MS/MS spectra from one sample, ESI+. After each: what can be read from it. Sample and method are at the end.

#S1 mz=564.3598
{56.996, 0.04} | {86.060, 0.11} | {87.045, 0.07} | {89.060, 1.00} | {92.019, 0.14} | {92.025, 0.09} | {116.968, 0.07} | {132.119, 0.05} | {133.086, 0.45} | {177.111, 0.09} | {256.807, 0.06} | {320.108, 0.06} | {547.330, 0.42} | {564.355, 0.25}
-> [M+NH4]+ of C24H50O13; best candidate, uncertain: dodecaethylene glycol, OCCOCCOCCOCCOCCOCCOCCOCCOCCOCCOCCOCCO. A better scan would help confirm this. It comes off at 1.6 min.
Possible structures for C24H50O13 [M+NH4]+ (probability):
dodecaethylene glycol, OCCOCCOCCOCCOCCOCCOCCOCCOCCOCCOCCOCCO, p=0.68
other, p=0.32
Peak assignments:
564.355 C24H54NO13+ (precursor)
133.086 C6H13O3+
89.060 C4H9O2+
87.045 C4H7O2+

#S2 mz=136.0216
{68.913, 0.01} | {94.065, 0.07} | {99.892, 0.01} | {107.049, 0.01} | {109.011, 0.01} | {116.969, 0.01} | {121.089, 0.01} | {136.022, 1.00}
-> No formula scored well. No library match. It comes off at 1.4 min.

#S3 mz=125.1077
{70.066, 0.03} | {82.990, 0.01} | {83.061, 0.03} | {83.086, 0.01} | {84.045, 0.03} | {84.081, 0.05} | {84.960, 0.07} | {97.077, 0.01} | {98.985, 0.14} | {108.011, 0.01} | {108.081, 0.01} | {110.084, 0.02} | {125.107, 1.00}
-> Ion formula probably C7H13N2+. It comes off at 1.6 min.

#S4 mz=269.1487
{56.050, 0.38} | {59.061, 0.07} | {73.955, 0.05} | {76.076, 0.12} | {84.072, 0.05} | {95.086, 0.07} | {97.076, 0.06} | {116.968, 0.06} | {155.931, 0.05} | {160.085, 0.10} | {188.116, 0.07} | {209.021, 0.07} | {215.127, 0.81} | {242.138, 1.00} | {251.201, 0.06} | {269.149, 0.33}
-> Mass differences fit HCN to 242.138. By mass alone: 97.076 C5H9N2+, 95.086 C7H11+, 76.076 C3H10NO+, 59.061 C2H7N2+. No formula scored well. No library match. It comes off at 1.2 min.

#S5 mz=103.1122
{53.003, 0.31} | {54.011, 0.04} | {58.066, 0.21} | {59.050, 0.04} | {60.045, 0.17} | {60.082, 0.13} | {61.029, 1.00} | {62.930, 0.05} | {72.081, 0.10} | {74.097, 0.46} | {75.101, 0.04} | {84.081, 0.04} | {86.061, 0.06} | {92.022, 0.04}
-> By mass alone: 74.097 C4H12N+, 72.081 C4H10N+. No formula scored well. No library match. It comes off at 1.2 min.

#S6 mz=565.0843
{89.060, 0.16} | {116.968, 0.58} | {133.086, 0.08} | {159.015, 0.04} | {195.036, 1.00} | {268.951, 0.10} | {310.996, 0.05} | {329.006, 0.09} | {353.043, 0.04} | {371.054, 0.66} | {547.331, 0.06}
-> By mass alone: 133.086 C6H13O3+, 89.060 C4H9O2+. No formula scored well. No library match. It comes off at 1.5 min.

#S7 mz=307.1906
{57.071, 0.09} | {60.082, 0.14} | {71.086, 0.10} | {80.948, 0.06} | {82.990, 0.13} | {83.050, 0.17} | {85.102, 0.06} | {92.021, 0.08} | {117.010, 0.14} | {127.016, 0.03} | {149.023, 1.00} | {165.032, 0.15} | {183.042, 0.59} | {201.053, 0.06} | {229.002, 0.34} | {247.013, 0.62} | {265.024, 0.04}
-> C18H27O4+; most likely C18H26O4 as [M+H]+. No structure assigned. Some main peaks are unassigned, so the spectrum may be mixed. It comes off at 1.5 min.

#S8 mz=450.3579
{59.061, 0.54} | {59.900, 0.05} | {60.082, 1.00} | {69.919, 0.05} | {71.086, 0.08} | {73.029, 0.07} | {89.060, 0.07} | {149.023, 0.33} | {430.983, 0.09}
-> Ion formula probably C27H48NO4+. A better scan would help confirm this. It comes off at 1.3 min.
Peak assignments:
149.023 C8H5O3+
73.029 C3H5O2+
71.086 C5H11+

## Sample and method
Organism: Homo sapiens
MS platform: Q-Exactive MS
Study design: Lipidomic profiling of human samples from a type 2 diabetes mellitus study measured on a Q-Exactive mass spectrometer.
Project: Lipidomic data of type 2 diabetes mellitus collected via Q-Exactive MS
Keywords: metabolomics
